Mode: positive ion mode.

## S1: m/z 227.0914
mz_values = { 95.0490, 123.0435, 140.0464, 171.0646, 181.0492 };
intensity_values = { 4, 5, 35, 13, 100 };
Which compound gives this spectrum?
Tentatively COc1cc(C(=O)CCO)cc(OC)c1O or a related isomer (C11H14O5, [M+H]+). Confidence 0.52. Retention time: 5.1 min.
Candidates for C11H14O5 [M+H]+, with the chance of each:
  COc1cc(C(=O)CCO)cc(OC)c1O 0.31
  3-hydroxy-1-(3-hydroxy-4,5-dimethoxyphenyl)propan-1-one, COc1cc(C(=O)CCO)cc(O)c1OC 0.04
  other 0.65
Assigned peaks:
  95.0490: C6H7O+
  123.0435: C7H7O2+
  140.0464: C7H8O3+•
  171.0646: C8H11O4+ loss of C3H4O
  181.0492: C9H9O4+ loss of C2H6O

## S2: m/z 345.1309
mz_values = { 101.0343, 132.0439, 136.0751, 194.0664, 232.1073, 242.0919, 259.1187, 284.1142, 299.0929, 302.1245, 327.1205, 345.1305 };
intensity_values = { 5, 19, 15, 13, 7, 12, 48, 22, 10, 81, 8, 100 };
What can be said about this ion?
Probably not a sample metabolite as such: calcium adduct ion, CaC11H26N2O6Na+. Confidence 0.56. Retention time: 5.2 min.

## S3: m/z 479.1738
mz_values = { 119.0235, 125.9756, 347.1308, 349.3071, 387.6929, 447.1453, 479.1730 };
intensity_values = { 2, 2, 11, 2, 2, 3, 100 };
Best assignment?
Best ion formula, uncertain: C18H32NaO13+. Confidence 0.71. Retention time: 5.2 min.
Candidates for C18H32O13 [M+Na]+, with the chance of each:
  COC1OC(C)C(O)C(O)C1OC1OC(C)C(OC2OCC(O)C(O)C2O)C(O)C1O 0.14
  other 0.86
Assigned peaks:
  347.1308: C13H24NaO9+
  447.1453: C17H28NaO12+ loss of CH4O
  479.1730: C18H32NaO13+ precursor

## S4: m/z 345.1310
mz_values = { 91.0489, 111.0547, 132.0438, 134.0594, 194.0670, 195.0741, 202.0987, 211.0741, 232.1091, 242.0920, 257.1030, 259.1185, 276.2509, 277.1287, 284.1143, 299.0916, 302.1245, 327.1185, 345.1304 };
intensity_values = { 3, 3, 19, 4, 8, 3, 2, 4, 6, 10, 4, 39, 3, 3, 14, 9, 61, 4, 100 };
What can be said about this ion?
Probably not a sample metabolite as such: calcium adduct ion, CaC11H26N2O6Na+. Confidence 0.56. Retention time: 5.2 min.

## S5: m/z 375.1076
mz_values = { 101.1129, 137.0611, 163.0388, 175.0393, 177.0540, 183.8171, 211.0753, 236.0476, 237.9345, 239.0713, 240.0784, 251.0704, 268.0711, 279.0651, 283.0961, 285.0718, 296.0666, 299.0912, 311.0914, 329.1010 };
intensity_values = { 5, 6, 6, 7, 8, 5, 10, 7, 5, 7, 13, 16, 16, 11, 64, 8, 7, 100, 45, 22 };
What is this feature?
C19H19O8+; most likely C19H18O8 as [M+H]+. No structure assigned. Confidence 0.86. Retention time: 5.2 min.
Candidates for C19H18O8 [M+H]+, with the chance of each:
  COc1cc(C2Oc3c(OC)cc(C(=O)C(=O)O)cc3C2CO)ccc1O (in silico) 0.16
  other 0.84
Assigned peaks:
  163.0388: C9H7O3+
  175.0393: C10H7O3+
  177.0540: C10H9O3+
  211.0753: C14H11O2+
  240.0784: C15H12O3+•
  251.0704: C16H11O3+
  279.0651: C17H11O4+ loss of C2H8O4
  283.0961: C17H15O4+ loss of C2H4O4
  299.0912: C17H15O5+ loss of C2H4O3
  311.0914: C18H15O5+ loss of CH2O2 + H2O
  329.1010: C18H17O6+ loss of CH2O2

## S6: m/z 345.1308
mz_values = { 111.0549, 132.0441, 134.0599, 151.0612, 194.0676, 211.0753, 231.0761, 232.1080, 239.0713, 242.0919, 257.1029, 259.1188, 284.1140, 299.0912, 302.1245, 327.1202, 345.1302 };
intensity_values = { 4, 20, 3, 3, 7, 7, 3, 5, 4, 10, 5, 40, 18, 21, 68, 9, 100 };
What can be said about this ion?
Probably not a sample metabolite as such: calcium adduct ion, CaC11H26N2O6Na+. Confidence 0.56. Retention time: 5.3 min.

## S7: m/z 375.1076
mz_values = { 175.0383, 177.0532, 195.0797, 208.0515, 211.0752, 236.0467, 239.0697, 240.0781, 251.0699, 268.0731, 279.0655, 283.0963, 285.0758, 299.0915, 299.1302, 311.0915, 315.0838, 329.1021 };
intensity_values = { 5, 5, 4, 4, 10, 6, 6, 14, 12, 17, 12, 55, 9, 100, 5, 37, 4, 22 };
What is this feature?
C19H19O8+; most likely C19H18O8 as [M+H]+. No structure assigned. Confidence 0.86. Retention time: 5.3 min.
Candidates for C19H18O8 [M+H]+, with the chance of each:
  COc1cc(C2Oc3c(OC)cc(C(=O)C(=O)O)cc3C2CO)ccc1O (in silico) 0.16
  other 0.84
Assigned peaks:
  175.0383: C10H7O3+
  177.0532: C10H9O3+
  195.0797: C14H11O+
  211.0752: C14H11O2+
  239.0697: C15H11O3+
  240.0781: C15H12O3+•
  251.0699: C16H11O3+
  268.0731: C16H12O4+•
  283.0963: C17H15O4+ loss of C2H4O4
  285.0758: C16H13O5+ loss of C3H6O3
  299.0915: C17H15O5+ loss of C2H4O3

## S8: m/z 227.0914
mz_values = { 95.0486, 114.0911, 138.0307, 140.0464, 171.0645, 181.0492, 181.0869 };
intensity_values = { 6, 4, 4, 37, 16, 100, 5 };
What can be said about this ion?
Tentatively COc1cc(C(=O)CCO)cc(OC)c1O or a related isomer (C11H14O5, [M+H]+). Class: Organooxygen compounds. Confidence 0.52. Retention time: 5.3 min.
Candidates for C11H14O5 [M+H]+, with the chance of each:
  COc1cc(C(=O)CCO)cc(OC)c1O 0.30
  3-hydroxy-1-(3-hydroxy-4,5-dimethoxyphenyl)propan-1-one, COc1cc(C(=O)CCO)cc(O)c1OC 0.04
  other 0.66
Assigned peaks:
  95.0486: C6H7O+
  140.0464: C7H8O3+•
  171.0645: C8H11O4+ loss of C3H4O
  181.0492: C9H9O4+ loss of C2H6O

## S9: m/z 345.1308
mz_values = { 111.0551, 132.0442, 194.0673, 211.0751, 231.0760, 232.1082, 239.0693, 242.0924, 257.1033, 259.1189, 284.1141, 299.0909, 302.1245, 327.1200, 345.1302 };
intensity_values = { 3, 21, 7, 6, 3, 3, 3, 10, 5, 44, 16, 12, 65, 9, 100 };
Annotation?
Probably not a sample metabolite as such: calcium adduct ion, CaC11H26N2O6Na+. Confidence 0.56. Retention time: 5.3 min.

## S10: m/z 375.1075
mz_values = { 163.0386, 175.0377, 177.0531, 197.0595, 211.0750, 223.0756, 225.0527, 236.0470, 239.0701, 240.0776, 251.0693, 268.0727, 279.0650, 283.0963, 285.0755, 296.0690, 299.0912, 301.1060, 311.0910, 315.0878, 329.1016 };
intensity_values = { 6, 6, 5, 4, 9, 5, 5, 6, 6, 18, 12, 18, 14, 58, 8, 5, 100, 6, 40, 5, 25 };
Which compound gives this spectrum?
C19H19O8+; most likely C19H18O8 as [M+H]+. No structure assigned. Confidence 0.86. Retention time: 5.3 min.
Candidates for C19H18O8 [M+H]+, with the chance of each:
  COc1cc(C2Oc3c(OC)cc(C(=O)C(=O)O)cc3C2CO)ccc1O (in silico) 0.16
  other 0.84
Assigned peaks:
  163.0386: C9H7O3+
  175.0377: C10H7O3+
  197.0595: C13H9O2+
  211.0750: C14H11O2+
  223.0756: C15H11O2+
  239.0701: C15H11O3+
  240.0776: C15H12O3+•
  251.0693: C16H11O3+
  268.0727: C16H12O4+•
  279.0650: C17H11O4+ loss of C2H8O4
  283.0963: C17H15O4+ loss of C2H4O4
  285.0755: C16H13O5+ loss of C3H6O3
  299.0912: C17H15O5+ loss of C2H4O3
  301.1060: C17H17O5+ loss of C2H2O3
  311.0910: C18H15O5+ loss of CH2O2 + H2O
  329.1016: C18H17O6+ loss of CH2O2

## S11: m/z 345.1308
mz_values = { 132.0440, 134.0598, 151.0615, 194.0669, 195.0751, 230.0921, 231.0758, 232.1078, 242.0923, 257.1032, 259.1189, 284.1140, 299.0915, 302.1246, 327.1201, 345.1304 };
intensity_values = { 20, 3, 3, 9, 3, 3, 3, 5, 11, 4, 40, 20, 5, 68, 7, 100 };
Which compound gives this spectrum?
Probably not a sample metabolite as such: calcium adduct ion, CaC11H26N2O6Na+. Confidence 0.56. Retention time: 5.4 min.

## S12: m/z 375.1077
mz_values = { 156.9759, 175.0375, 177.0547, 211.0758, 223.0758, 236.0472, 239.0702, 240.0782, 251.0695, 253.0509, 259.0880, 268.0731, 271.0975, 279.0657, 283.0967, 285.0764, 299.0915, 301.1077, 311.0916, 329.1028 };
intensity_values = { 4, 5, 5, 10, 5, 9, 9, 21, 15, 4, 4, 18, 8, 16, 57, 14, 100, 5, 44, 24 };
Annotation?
C19H19O8+; most likely C19H18O8 as [M+H]+. No structure assigned. Retention time: 5.4 min.

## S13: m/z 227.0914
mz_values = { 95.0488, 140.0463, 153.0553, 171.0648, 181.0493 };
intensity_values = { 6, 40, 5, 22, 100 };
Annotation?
Tentatively COc1cc(C(=O)CCO)cc(OC)c1O or a related isomer (C11H14O5, [M+H]+). Confidence 0.52. Retention time: 5.4 min.
Candidates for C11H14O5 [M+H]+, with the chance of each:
  COc1cc(C(=O)CCO)cc(OC)c1O 0.31
  3-hydroxy-1-(3-hydroxy-4,5-dimethoxyphenyl)propan-1-one, COc1cc(C(=O)CCO)cc(O)c1OC 0.04
  other 0.65
Assigned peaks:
  95.0488: C6H7O+
  140.0463: C7H8O3+•
  171.0648: C8H11O4+ loss of C3H4O
  181.0493: C9H9O4+ loss of C2H6O

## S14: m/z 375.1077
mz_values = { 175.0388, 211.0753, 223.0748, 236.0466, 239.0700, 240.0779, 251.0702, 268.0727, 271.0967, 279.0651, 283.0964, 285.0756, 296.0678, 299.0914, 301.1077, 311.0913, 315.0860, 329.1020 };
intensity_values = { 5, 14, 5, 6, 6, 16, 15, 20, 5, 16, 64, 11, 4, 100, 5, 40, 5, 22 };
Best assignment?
C19H19O8+; most likely C19H18O8 as [M+H]+. No structure assigned. Confidence 0.86. Retention time: 5.4 min.
Candidates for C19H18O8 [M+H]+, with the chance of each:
  COc1cc(C2Oc3c(OC)cc(C(=O)C(=O)O)cc3C2CO)ccc1O (in silico) 0.16
  other 0.84
Assigned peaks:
  175.0388: C10H7O3+
  211.0753: C14H11O2+
  223.0748: C15H11O2+
  239.0700: C15H11O3+
  240.0779: C15H12O3+•
  251.0702: C16H11O3+
  268.0727: C16H12O4+•
  279.0651: C17H11O4+ loss of C2H8O4
  283.0964: C17H15O4+ loss of C2H4O4
  285.0756: C16H13O5+ loss of C3H6O3
  299.0914: C17H15O5+ loss of C2H4O3
  311.0913: C18H15O5+ loss of CH2O2 + H2O
  315.0860: C17H15O6+ loss of C2H4O2

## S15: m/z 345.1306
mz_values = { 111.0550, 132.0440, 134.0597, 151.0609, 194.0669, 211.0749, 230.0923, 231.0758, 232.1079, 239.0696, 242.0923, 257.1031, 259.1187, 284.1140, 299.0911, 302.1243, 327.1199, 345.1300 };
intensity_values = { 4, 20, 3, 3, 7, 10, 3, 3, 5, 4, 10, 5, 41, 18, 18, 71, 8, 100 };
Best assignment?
Probably not a sample metabolite as such: calcium adduct ion, CaC11H26N2O6Na+. Confidence 0.56. Retention time: 5.5 min.

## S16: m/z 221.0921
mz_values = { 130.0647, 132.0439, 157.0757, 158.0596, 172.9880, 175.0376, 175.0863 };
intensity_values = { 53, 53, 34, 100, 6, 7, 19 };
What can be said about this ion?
Tentatively Oxindolylalanine, NC(CC1C(=O)Nc2ccccc21)C(=O)O (C11H12N2O3, [M+H]+). Confidence 0.56. Retention time: 5.5 min.
Candidates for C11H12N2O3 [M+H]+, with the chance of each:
  Oxindolylalanine, NC(CC1C(=O)Nc2ccccc21)C(=O)O 0.56
  O=C(O)C1CC2c3ccccc3NOC2N1 0.06
  O=C(O)C1CC2(O)c3ccccc3NC2N1 0.05
  other 0.33
Assigned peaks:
  130.0647: C9H8N+ loss of C2H5NO3
  132.0439: C8H6NO+ loss of C3H7NO2
  157.0757: C10H9N2+ loss of CH2O2 + H2O
  158.0596: C10H8NO+ loss of CH5NO2
  175.0376: C10H7O3+ loss of CH6N2
  175.0863: C10H11N2O+ loss of CH2O2

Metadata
Species: Sorghum bicolor
Acquired on: Orbitrap Fusion
Sample: material: root; method: HSS T3 reversed-phase LC, positive ESI, Orbitrap Fusion; strain: accession PI56
Project: Sorghum Root Metabolomics
Keywords: Sorghum, root, plant
Repository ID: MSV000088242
